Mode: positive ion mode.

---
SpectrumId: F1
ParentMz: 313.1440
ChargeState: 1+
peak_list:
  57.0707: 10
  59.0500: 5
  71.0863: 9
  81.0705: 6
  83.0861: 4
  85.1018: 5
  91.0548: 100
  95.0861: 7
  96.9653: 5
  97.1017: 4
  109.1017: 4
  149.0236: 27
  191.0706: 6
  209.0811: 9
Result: Likely Benzyl butyl phthalate, CCCCOC(=O)c1ccccc1C(=O)OCc1ccccc1 or a close isomer (C19H20O4, [M+H]+). (p = 0.89) The spectrum may be mixed. RT = 1270 s Energy setting: 27.5.
Peak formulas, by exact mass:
  209.0811: C11H13O4+
  191.0706: C11H11O3+
  149.0236: C8H5O3+
  109.1017: C8H13+
  95.0861: C7H11+
  91.0548: C7H7+
  85.1018: C6H13+
  83.0861: C6H11+
  81.0705: C6H9+
  71.0863: C5H11+
  59.0500: C3H7O+
  57.0707: C4H9+
Candidates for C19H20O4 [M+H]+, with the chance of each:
  Benzyl butyl phthalate, CCCCOC(=O)c1ccccc1C(=O)OCc1ccccc1, p=89%
  not listed, p=11%

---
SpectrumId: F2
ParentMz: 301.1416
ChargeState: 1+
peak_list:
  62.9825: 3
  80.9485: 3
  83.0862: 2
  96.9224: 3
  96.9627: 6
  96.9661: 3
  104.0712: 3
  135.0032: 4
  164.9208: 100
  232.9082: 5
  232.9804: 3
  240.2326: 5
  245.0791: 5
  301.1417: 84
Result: The ion is C16H22NaO4+. Another ion of the same compound would help confirm this. RT = 1272 s Energy setting: 27.5.

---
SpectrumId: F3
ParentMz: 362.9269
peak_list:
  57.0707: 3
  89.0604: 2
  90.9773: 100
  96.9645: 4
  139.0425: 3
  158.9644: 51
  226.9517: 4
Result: Probably not a sample metabolite as such: salt cluster ion, C5H5O10Na6+. (p = 0.94). RT = 1267 s Energy setting: 27.5.

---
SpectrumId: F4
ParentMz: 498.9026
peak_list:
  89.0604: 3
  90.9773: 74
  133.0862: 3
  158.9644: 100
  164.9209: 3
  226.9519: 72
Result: Probably not a sample metabolite as such: salt cluster ion, C7H3O10F6Na6+. (p = 0.96). RT = 1272 s Energy setting: 27.5.

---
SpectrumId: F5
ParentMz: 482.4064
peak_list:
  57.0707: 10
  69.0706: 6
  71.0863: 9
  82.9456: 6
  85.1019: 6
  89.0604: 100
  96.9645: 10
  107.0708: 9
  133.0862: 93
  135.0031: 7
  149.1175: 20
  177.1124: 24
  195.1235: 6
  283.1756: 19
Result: C25H56NO7+; most likely C25H52O7 as [M+NH4]+. No structure assigned. (p = 0.89). RT = 1266 s Energy setting: 27.5.
Peak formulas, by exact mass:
  283.1756: C12H27O7+
  195.1235: C8H19O5+
  149.1175: C7H17O3+
  107.0708: C4H11O3+
  85.1019: C6H13+
  71.0863: C5H11+
  69.0706: C5H9+
  57.0707: C4H9+
Candidates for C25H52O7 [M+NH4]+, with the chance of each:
  CCCCCCCCCCCCCOCCOCCOCCOCCOCCOCCO, p=15%
  CCCCCCCCCCCC(C)OCCOCCOCCOCCOCCOCCO (in silico), p=6%
  not listed, p=79%

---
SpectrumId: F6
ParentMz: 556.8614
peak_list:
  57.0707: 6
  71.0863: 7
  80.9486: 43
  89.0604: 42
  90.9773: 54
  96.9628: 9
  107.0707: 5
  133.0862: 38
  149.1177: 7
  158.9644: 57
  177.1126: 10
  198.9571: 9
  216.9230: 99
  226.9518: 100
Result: Likely inorganic or metal-containing ion. (p = 0.80). RT = 1274 s Energy setting: 27.5.

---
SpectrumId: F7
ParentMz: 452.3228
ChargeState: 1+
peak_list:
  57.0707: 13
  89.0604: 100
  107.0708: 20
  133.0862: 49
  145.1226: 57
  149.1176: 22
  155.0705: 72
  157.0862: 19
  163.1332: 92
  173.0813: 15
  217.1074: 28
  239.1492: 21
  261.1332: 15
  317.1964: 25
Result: Likely Bis[2-(2-butoxyethoxy)ethyl] hexandioate, CCCCOCCOCCOC(=O)CCCCC(=O)OCCOCCOCCCC (C22H42O8, [M+NH4]+). (p = 0.72). RT = 1270 s Energy setting: 27.5.
Peak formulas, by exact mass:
  239.1492: C10H23O6+
  217.1074: C10H17O5+
  173.0813: C8H13O4+
  163.1332: C8H19O3+ (piece *OCCOCCOCCCC)
  157.0862: C8H13O3+
  155.0705: C8H11O3+
  149.1176: C7H17O3+
  145.1226: C8H17O2+ (piece *CCOCCOCCCC)
  133.0862: C6H13O3+
  107.0708: C4H11O3+
  89.0604: C4H9O2+
  57.0707: C4H9+ (piece *CCCC)
Candidates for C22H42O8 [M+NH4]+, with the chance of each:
  Bis[2-(2-butoxyethoxy)ethyl] hexandioate, CCCCOCCOCCOC(=O)CCCCC(=O)OCCOCCOCCCC, p=72%
  not listed, p=28%

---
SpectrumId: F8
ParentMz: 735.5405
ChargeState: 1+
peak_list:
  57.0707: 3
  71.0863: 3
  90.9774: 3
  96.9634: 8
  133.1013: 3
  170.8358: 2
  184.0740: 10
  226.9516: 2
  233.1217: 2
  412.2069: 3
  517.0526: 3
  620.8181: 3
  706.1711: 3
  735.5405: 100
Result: Small ions: 133.1013 C10H13+, 71.0863 C5H11+. No confident formula. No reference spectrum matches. RT = 1265 s Energy setting: 27.5.

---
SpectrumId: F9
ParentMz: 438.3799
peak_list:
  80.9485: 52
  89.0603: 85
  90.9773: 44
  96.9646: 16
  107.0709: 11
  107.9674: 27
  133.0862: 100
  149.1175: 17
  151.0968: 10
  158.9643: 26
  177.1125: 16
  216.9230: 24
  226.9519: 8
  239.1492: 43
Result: C23H52NO6+; most likely C23H48O6 as [M+NH4]+. No structure assigned. Class: Organooxygen compounds. (p = 0.90). RT = 1266 s Energy setting: 27.5.
Peak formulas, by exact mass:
  239.1492: C10H23O6+
  151.0968: C6H15O4+
  149.1175: C7H17O3+
  107.0709: C4H11O3+
Candidates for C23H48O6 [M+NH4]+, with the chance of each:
  2-[2-[2-[2-(2-tridecoxyethoxy)ethoxy]ethoxy]ethoxy]ethanol, CCCCCCCCCCCCCOCCOCCOCCOCCOCCO, p=30%
  CCCCCCCCCCCC(C)OCCOCCOCCOCCOCCO (in silico), p=7%
  not listed, p=63%

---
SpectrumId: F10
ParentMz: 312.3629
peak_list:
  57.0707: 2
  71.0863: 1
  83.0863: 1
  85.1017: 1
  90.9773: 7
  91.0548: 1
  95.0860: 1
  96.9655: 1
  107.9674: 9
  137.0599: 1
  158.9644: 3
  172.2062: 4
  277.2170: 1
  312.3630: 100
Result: Small ions: 172.2062 C11H26N+, 95.0860 C7H11+, 91.0548 C7H7+, 85.1017 C6H13+, 83.0863 C6H11+, 71.0863 C5H11+. No confident formula. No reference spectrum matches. RT = 1265 s Energy setting: 27.5.

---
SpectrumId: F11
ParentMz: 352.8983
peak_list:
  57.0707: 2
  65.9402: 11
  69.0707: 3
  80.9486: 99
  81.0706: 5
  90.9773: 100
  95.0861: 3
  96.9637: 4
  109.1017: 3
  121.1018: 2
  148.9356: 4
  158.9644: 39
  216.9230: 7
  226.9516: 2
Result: Likely inorganic or metal-containing ion. (p = 0.80). RT = 1273 s Energy setting: 27.5.

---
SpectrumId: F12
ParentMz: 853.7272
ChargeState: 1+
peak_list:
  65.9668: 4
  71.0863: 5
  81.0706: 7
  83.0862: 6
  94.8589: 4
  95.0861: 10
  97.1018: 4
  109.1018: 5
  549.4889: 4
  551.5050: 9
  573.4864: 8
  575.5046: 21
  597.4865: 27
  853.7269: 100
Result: Tentative composition C53H98NaO6+. RT = 1267 s Energy setting: 27.5.
Peak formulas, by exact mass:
  853.7269: C53H98NaO6+ precursor
  597.4865: C37H66NaO4+
  573.4864: C35H66NaO4+
  109.1018: C8H13+
  97.1018: C7H13+
  95.0861: C7H11+
  83.0862: C6H11+
  81.0706: C6H9+
  71.0863: C5H11+

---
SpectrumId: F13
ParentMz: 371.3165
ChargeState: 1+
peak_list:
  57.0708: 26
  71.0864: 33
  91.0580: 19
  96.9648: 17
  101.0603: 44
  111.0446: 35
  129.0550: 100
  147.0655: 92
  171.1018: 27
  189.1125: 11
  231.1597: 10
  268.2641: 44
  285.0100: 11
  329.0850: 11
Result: Tentatively Di(2-ethylhexyl) adipate, CCCCC(CC)COC(=O)CCCCC(=O)OCC(CC)CCCC (C22H42O4, [M+H]+). Class: Fatty Acyls. (p = 0.68). RT = 1273 s Energy setting: 27.5.
Peak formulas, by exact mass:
  231.1597: C12H23O4+
  189.1125: C9H17O4+
  171.1018: C9H15O3+
  147.0655: C6H11O4+
  129.0550: C6H9O3+
  111.0446: C6H7O2+
  101.0603: C5H9O2+
  71.0864: C5H11+
  57.0708: C4H9+
Candidates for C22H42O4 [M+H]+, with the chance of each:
  Di(2-ethylhexyl) adipate, CCCCC(CC)COC(=O)CCCCC(=O)OCC(CC)CCCC, p=68%
  Dioctyl adipate, CCCCCCCCOC(=O)CCCCC(=O)OCCCCCCCC, p=8%
  not listed, p=24%

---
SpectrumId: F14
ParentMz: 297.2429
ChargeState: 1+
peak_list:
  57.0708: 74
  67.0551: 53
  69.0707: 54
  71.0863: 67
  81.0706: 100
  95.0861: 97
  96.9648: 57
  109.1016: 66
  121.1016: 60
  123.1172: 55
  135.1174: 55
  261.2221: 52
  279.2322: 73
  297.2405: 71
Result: Mass differences fit H2O to 279.2322, 2 H2O to 261.2221. Small ions: 135.1174 C10H15+, 123.1172 C9H15+, 121.1016 C9H13+, 109.1016 C8H13+, 95.0861 C7H11+, 81.0706 C6H9+, 71.0863 C5H11+. No confident formula. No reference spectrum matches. RT = 1265 s Energy setting: 27.5.

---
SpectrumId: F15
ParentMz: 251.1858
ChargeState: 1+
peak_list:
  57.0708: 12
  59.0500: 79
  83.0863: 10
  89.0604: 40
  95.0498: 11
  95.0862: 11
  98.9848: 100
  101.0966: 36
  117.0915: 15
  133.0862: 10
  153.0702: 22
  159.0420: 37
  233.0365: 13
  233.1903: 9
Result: C12H27O5+; most likely C12H26O5 as [M+H]+. No structure assigned. (p = 0.95) The spectrum may be mixed. RT = 1268 s Energy setting: 27.5.
Peak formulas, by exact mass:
  133.0862: C6H13O3+
  117.0915: C6H13O2+
  101.0966: C6H13O+
  95.0862: C7H11+
  95.0498: C6H7O+
  89.0604: C4H9O2+
  83.0863: C6H11+
  59.0500: C3H7O+
  57.0708: C4H9+
Candidates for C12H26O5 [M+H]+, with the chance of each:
  Tetrapropylene glycol, CC(O)COC(C)COC(C)COC(C)CO, p=31%
  1-[2-[2-(2-hydroxypropoxy)propoxy]propoxy]propan-2-ol, CC(O)COCC(C)OCC(C)OCC(C)O, p=6%
  3-[3-[3-(3-hydroxypropoxy)propoxy]propoxy]propan-1-ol, OCCCOCCCOCCCOCCCO, p=5%
  CC(O)COC(C)COCC(C)OCC(C)O, p=3%
  not listed, p=55%

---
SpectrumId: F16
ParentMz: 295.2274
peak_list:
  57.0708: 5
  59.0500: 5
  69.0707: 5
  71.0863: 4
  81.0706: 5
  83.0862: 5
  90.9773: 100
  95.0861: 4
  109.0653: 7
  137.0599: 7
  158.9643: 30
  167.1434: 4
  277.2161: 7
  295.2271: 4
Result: C18H31O3+; most likely C18H30O3 as [M+H]+. No structure assigned. Much of the strong signal is not assigned to this ion. The spectrum may be mixed. RT = 1266 s Energy setting: 27.5.

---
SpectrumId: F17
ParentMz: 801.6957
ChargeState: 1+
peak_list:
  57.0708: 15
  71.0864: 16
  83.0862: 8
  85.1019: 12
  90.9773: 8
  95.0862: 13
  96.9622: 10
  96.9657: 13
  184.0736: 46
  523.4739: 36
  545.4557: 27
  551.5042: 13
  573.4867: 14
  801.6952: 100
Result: Small ions: 95.0862 C7H11+, 85.1019 C6H13+, 83.0862 C6H11+. No confident formula. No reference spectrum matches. RT = 1273 s Energy setting: 27.5.

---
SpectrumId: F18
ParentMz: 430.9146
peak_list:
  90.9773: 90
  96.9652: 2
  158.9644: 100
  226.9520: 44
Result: Probably not a sample metabolite as such: salt cluster ion, C6H6O12Na7+. (p = 0.84). RT = 1264 s Energy setting: 27.5.

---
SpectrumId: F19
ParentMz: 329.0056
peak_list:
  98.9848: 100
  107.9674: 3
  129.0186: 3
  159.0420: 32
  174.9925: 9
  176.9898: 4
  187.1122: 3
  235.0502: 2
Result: Tentative composition C9H19Cl3O4P+. What was isolated is the M+2 isotope of that ion. RT = 1267 s Energy setting: 27.5.

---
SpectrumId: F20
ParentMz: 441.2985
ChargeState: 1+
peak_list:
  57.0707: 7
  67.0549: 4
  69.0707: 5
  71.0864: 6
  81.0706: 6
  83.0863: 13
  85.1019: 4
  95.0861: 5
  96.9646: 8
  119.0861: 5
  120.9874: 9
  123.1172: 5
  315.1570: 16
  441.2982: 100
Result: Tentative composition C26H42NaO4+. (p = 0.65). RT = 1263 s Energy setting: 27.5.
Peak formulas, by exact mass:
  441.2982: C26H42NaO4+ precursor
  123.1172: C9H15+
  119.0861: C9H11+
  95.0861: C7H11+
  85.1019: C6H13+
  83.0863: C6H11+
  81.0706: C6H9+
  71.0864: C5H11+
  69.0707: C5H9+
  67.0549: C5H7+
  57.0707: C4H9+

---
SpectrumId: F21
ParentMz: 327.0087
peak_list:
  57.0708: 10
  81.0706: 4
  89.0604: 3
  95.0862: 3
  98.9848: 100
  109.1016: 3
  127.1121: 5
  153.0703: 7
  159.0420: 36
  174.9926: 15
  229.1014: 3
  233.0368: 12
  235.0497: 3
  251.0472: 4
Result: Tentative composition C9H19Cl3O4P+. The spectrum may be mixed. RT = 1268 s Energy setting: 27.5.

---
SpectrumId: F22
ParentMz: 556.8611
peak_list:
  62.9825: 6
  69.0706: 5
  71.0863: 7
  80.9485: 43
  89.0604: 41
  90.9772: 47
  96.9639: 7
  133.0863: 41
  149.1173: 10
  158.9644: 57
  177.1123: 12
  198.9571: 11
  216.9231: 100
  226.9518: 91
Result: Likely inorganic or metal-containing ion. (p = 0.80). RT = 1263 s Energy setting: 27.5.

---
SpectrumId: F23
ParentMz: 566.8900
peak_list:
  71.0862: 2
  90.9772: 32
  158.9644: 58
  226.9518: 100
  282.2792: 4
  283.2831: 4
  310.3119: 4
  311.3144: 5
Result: Probably not a sample metabolite as such: salt cluster ion, C8O8F12Na5+. (p = 0.82). RT = 1268 s Energy setting: 27.5.

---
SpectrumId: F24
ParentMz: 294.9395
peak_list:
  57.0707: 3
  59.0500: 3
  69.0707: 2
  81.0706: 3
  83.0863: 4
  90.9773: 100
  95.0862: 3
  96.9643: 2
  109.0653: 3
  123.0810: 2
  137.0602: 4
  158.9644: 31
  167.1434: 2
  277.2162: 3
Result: Likely inorganic or metal-containing ion. (p = 0.80) The spectrum may be mixed. RT = 1265 s Energy setting: 27.5.

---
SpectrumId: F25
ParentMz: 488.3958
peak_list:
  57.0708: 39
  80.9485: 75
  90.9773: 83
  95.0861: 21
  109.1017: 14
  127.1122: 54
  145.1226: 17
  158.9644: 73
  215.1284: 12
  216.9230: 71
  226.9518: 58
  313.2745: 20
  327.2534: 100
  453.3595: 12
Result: Tentative composition C27H54NO6+. The spectrum may be mixed. RT = 1265 s Energy setting: 27.5.

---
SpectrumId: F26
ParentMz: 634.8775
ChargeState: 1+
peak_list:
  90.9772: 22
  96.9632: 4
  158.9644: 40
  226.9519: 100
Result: Likely inorganic or metal-containing ion. (p = 0.80). RT = 1274 s Energy setting: 27.5.

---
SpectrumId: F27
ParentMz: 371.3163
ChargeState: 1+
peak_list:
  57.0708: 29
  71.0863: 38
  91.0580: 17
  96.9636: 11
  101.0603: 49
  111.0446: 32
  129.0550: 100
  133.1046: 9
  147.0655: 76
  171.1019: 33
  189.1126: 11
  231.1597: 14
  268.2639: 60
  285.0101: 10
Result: Tentatively Di(2-ethylhexyl) adipate, CCCCC(CC)COC(=O)CCCCC(=O)OCC(CC)CCCC (C22H42O4, [M+H]+). Class: Fatty Acyls. (p = 0.68). RT = 1263 s Energy setting: 27.5.
Peak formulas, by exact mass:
  231.1597: C12H23O4+
  189.1126: C9H17O4+
  171.1019: C9H15O3+
  147.0655: C6H11O4+
  129.0550: C6H9O3+
  111.0446: C6H7O2+
  101.0603: C5H9O2+
  71.0863: C5H11+
  57.0708: C4H9+
Candidates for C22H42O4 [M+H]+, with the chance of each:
  Di(2-ethylhexyl) adipate, CCCCC(CC)COC(=O)CCCCC(=O)OCC(CC)CCCC, p=68%
  Dioctyl adipate, CCCCCCCCOC(=O)CCCCC(=O)OCCCCCCCC, p=8%
  not listed, p=24%

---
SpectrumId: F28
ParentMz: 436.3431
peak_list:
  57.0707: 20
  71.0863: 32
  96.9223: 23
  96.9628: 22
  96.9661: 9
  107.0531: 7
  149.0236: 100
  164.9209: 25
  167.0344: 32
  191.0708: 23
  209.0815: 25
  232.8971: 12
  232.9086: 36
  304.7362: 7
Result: Tentatively Diisononyl phthalate, CC(C)CCCCCCOC(=O)c1ccccc1C(=O)OCCCCCCC(C)C or a related isomer (C26H42O4, [M+NH4]+). Class: Benzene and substituted derivatives. (p = 0.66). RT = 1264 s Energy setting: 27.5.
Peak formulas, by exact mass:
  209.0815: C11H13O4+
  191.0708: C11H11O3+
  167.0344: C8H7O4+
  149.0236: C8H5O3+
  71.0863: C5H11+
  57.0707: C4H9+
Candidates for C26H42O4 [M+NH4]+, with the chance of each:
  Diisononyl phthalate, CC(C)CCCCCCOC(=O)c1ccccc1C(=O)OCCCCCCC(C)C, p=26%
  3-O-pentadecyl 1-O-propyl benzene-1,3-dicarboxylate, CCCCCCCCCCCCCCCOC(=O)c1cccc(C(=O)OCCC)c1, p=3%
  Dinonyl phthalate, CCCCCCCCCOC(=O)c1ccccc1C(=O)OCCCCCCCCC, p=3%
  Octyl decyl phthalate, CCCCCCCCCCOC(=O)c1ccccc1C(=O)OCCCCCCCC, p=3%
  not listed, p=65%

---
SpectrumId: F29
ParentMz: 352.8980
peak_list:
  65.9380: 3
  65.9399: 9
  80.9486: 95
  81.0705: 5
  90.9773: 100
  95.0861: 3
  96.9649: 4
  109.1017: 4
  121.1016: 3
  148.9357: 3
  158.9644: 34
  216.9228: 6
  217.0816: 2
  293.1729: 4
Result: Likely inorganic or metal-containing ion. (p = 0.80). RT = 1263 s Energy setting: 27.5.

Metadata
Organism: Homo sapiens
Instrument: Thermo Q Exactive Orbitrap
Preparation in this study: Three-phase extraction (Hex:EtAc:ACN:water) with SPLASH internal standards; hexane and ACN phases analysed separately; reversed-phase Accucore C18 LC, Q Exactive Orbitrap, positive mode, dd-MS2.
Sample: material: adipose tissue; extract: acetonitrile phase (polar lipids); clinical group: healthy; chromatography: Reversed phase; Thermo Accucore C18 (150 x 2.1mm,2.6um); extraction phase: ACN
Project: Lipidomic analysis of human abdominal and gluteal white adipose tissue depots
